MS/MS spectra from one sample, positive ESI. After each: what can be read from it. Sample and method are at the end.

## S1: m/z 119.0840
m/z=103.0539 | I=999 | ann=C8H7+ (CH4 lost)
m/z=104.0595 | I=912
m/z=119.0837 | I=386 | ann=C9H11+ precursor
m/z=99.9457 | I=299
m/z=105.0417 | I=247
m/z=95.0492 | I=196
m/z=115.0548 | I=185
m/z=116.0561 | I=175
m/z=109.9394 | I=165
m/z=117.0642 | I=88
m/z=103.0118 | I=67
m/z=104.0362 | I=46
Interpretation: Tentative composition C9H11+. Confidence 0.90. It comes off at 8.8 min.

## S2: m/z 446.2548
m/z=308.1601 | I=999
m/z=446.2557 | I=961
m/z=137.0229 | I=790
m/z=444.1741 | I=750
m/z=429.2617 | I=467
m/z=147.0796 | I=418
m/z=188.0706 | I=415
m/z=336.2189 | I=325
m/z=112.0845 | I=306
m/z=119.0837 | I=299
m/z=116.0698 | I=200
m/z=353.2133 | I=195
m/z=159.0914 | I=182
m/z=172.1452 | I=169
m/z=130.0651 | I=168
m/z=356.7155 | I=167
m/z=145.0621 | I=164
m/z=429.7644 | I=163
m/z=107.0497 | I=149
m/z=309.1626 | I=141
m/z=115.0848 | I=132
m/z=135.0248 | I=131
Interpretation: Low-mass fragments fit 116.0698 C5H10NO2+, 115.0848 C5H11N2O+. It comes off at 7.2 min.

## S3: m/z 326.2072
m/z=229.1543 | I=999 | ann=C11H21N2O3+ (C5H7NO lost)
m/z=183.1493 | I=505 | ann=C10H19N2O+ (C6H9NO3 lost)
m/z=135.0242 | I=327
m/z=116.0688 | I=256 | ann=C5H10NO2+
m/z=230.1605 | I=256
m/z=167.1164 | I=190 | ann=C9H15N2O+ (C7H13NO3 lost)
m/z=326.2048 | I=177 | ann=C16H28N3O4+ precursor
m/z=238.0311 | I=152
m/z=126.0533 | I=137 | ann=C6H8NO2+
m/z=296.1281 | I=127
m/z=97.0608 | I=121
m/z=98.0594 | I=112 | ann=C5H8NO+
m/z=123.0256 | I=104
m/z=129.0677 | I=99 | ann=C10H9+ (C6H19N3O4 lost)
m/z=161.0409 | I=99
m/z=130.0992 | I=96
m/z=277.1468 | I=94
m/z=117.0684 | I=92 | ann=C9H9+
m/z=130.0599 | I=92 | ann=C4H8N3O2+ (C12H20O2 lost)
m/z=106.0710 | I=89
m/z=195.1918 | I=87
m/z=131.0818 | I=83 | ann=C5H11N2O2+ (C11H17NO2 lost)
Interpretation: Tentative composition C16H28N3O4+. The call may need more than this one scan. Confidence 0.57. It comes off at 10.1 min.

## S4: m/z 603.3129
m/z=244.1286 | I=999
m/z=603.3124 | I=512 | ann=C29H43N6O8+ precursor
m/z=197.1293 | I=235 | ann=C15H17+
m/z=169.1335 | I=175 | ann=C9H17N2O+
m/z=147.0752 | I=165 | ann=C5H11N2O3+
m/z=245.1314 | I=131
m/z=407.1921 | I=124
m/z=136.0740 | I=113 | ann=C8H10NO+
m/z=233.1304 | I=75 | ann=C18H17+
m/z=360.1923 | I=69
m/z=261.1227 | I=66
m/z=227.1037 | I=59
m/z=504.2463 | I=47
m/z=408.1943 | I=34
m/z=126.0533 | I=32
m/z=130.0493 | I=31
m/z=331.1600 | I=27
m/z=198.1302 | I=23
m/z=457.2432 | I=22
m/z=148.0795 | I=21
m/z=505.2494 | I=18
m/z=98.0584 | I=15
Interpretation: Likely CC(C)C(N)C(=O)N1CCCC1C(=O)NC(Cc1ccc(O)cc1)C(=O)N1CCCC1C(=O)NC(CCC(N)=O)C(=O)O or a close isomer (C29H42N6O8, [M+H]+). Likely class: Polypeptides. Confidence 0.77. It comes off at 3.5 min.
Chance of each structure for C29H42N6O8 [M+H]+: CC(C)C(N)C(=O)N1CCCC1C(=O)NC(Cc1ccc(O)cc1)C(=O)N1CCCC1C(=O)NC(CCC(N)=O)C(=O)O, p=0.77; other, p=0.23

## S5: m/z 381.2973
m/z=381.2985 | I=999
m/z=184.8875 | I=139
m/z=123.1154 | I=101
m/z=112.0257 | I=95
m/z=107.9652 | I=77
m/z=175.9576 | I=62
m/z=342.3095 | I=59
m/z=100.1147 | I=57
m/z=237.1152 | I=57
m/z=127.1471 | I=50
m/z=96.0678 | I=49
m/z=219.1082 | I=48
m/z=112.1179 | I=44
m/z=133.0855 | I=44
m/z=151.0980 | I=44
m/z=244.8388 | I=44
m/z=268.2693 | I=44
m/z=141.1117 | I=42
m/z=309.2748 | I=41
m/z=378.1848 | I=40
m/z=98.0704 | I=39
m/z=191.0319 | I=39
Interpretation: Ion formula C21H42NaO4+; adduct and structure open. This scan alone may not settle the call. It comes off at 13.6 min.

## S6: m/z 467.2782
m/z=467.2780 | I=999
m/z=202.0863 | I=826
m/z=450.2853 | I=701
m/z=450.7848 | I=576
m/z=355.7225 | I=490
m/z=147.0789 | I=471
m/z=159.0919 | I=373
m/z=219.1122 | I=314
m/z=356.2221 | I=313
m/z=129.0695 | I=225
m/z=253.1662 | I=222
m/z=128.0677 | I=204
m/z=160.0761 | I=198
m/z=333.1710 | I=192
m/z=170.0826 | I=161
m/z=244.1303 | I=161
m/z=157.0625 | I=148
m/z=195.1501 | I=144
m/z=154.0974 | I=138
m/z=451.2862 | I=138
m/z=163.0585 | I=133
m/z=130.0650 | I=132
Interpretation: No annotation. It comes off at 7.8 min.

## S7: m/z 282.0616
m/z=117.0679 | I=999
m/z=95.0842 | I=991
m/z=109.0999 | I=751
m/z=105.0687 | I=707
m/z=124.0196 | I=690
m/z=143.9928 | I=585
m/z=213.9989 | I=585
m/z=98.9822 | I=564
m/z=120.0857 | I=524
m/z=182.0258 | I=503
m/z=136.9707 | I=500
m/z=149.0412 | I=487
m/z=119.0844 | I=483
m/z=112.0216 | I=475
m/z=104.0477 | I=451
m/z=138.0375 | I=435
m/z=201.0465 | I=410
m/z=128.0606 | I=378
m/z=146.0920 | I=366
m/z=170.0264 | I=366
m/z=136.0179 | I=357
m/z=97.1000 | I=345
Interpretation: Neutral losses: C5H8 to 213.9989. Low-mass fragments fit 97.1000 C7H13+. Ranked ion formulas (unconfirmed): C9H16NO7S+ (82% of fragment height); C13H16NO2S2+ (82% of fragment height). It comes off at 9.9 min.

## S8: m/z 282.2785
m/z=97.0994 | I=999 | ann=C7H13+ (C11H23NO lost)
m/z=100.0740 | I=658 | ann=C5H10NO+ (C13H26 lost)
m/z=95.0841 | I=545 | ann=C7H11+ (C11H25NO lost)
m/z=114.0899 | I=499 | ann=C6H12NO+ (C12H24 lost)
m/z=97.0629 | I=469 | ann=C6H9O+ (C12H27N lost)
m/z=111.1150 | I=439 | ann=C8H15+ (C10H21NO lost)
m/z=135.1154 | I=403 | ann=C10H15+ (C8H21NO lost)
m/z=121.0996 | I=383 | ann=C9H13+ (C9H23NO lost)
m/z=109.0996 | I=368 | ann=C8H13+ (C10H23NO lost)
m/z=107.0837 | I=343 | ann=C8H11+ (C10H25NO lost)
m/z=149.1308 | I=298 | ann=C11H17+ (C7H19NO lost)
m/z=111.0791 | I=292 | ann=C7H11O+ (C11H25N lost)
m/z=282.2790 | I=290 | ann=C18H36NO+ precursor
m/z=128.1057 | I=245 | ann=C7H14NO+ (C11H22 lost)
m/z=139.1105 | I=200 | ann=C9H15O+ (C9H21N lost)
m/z=125.0947 | I=181 | ann=C8H13O+ (C10H23N lost)
m/z=247.2424 | I=175 | ann=C18H31+ (H2O + NH3 lost)
m/z=142.1218 | I=123 | ann=C8H16NO+ (C10H20 lost)
m/z=240.2673 | I=105 | ann=C16H34N+ (C2H2O lost)
m/z=153.1269 | I=104 | ann=C10H17O+ (C8H19N lost)
m/z=265.2526 | I=93 | ann=C18H33O+ (NH3 lost)
m/z=123.1149 | I=91 | ann=C9H15+ (C9H21NO lost)
Interpretation: Ion formula C18H36NO+; adduct and structure open. Confidence 1.00. It comes off at 12.4 min.

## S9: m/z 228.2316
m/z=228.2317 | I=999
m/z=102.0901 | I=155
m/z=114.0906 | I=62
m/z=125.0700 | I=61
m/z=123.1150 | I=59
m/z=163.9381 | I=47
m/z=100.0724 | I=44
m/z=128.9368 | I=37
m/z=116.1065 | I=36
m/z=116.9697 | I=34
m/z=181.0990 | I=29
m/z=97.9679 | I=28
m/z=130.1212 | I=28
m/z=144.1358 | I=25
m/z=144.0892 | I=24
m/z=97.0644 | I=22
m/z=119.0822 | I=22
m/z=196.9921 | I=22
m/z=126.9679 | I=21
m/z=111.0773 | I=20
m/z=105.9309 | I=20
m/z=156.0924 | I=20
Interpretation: Tentative composition C14H30NO+. It comes off at 10.9 min.

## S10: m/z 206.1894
m/z=105.0690 | I=999 | ann=C8H9+ (C6H15N lost)
m/z=98.0574 | I=253
m/z=206.1913 | I=238
m/z=119.0836 | I=135 | ann=C9H11+ (C5H13N lost)
m/z=107.0477 | I=130
m/z=169.0744 | I=100
m/z=115.0519 | I=92
m/z=114.0930 | I=82
m/z=204.1508 | I=80
m/z=143.9739 | I=76
m/z=99.0275 | I=71
m/z=115.9760 | I=71
m/z=149.0608 | I=71
m/z=111.0461 | I=66
m/z=203.9450 | I=66
m/z=153.0685 | I=64
m/z=127.0871 | I=62
m/z=128.0682 | I=62
m/z=183.1493 | I=62
m/z=98.9737 | I=61
m/z=103.0493 | I=59
m/z=121.0652 | I=59
Interpretation: Tentative composition C14H24N+. Confidence 0.83. It comes off at 7.3 min.

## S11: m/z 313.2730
m/z=313.2737 | I=999 | ann=C19H37O3+ precursor
m/z=95.0835 | I=664 | ann=C7H11+
m/z=109.0992 | I=295 | ann=C8H13+
m/z=97.0999 | I=183 | ann=C7H13+
m/z=257.2469 | I=130 | ann=C16H33O2+ (C3H4O lost)
m/z=99.1164 | I=86 | ann=C7H15+
m/z=123.1157 | I=77 | ann=C9H15+ (C10H22O3 lost)
m/z=117.0889 | I=68 | ann=C6H13O2+ (C13H24O lost)
m/z=121.1010 | I=59 | ann=C9H13+ (C10H24O3 lost)
m/z=239.2354 | I=54 | ann=C16H31O+ (C3H6O2 lost)
m/z=96.0860 | I=53
m/z=275.2567 | I=51 | ann=C16H35O3+ (C3H2 lost)
m/z=103.0734 | I=46 | ann=C5H11O2+
m/z=173.1535 | I=41 | ann=C10H21O2+ (C9H16O lost)
m/z=151.1472 | I=31 | ann=C11H19+ (C8H18O3 lost)
m/z=111.1138 | I=30
m/z=113.1300 | I=29 | ann=C8H17+
m/z=110.1044 | I=28
m/z=97.0621 | I=25
m/z=125.1301 | I=24
m/z=124.1189 | I=24
m/z=135.1152 | I=23
Interpretation: Probably MG 16:0, C19H38O4, as [M+H-H2O]+. Confidence 0.71. It comes off at 12.6 min.

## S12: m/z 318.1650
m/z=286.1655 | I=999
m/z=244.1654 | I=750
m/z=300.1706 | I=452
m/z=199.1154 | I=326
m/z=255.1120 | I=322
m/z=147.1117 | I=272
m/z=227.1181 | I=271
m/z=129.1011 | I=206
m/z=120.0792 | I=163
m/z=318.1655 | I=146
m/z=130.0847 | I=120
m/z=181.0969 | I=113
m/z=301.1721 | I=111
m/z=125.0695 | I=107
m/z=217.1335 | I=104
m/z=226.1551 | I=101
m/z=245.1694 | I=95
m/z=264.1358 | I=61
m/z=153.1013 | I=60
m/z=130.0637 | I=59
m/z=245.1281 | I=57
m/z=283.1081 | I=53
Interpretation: Tentative composition C13H24N3O6+. The call may need more than this one scan. It comes off at 3.3 min.

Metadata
Sample origin: Photorhabdus
Acquired on: impact
Preparation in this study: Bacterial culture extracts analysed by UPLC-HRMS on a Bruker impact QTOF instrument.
Study design: UPLC-HRMS screen of 30 entomopathogenic bacterial strains of the genera Xenorhabdus and Photorhabdus. Culture extracts of each strain were measured alongside blanks and medium controls to compare their metabolite profiles.
Dataset: Xenorhabdus Photorhabdus GoetheUni
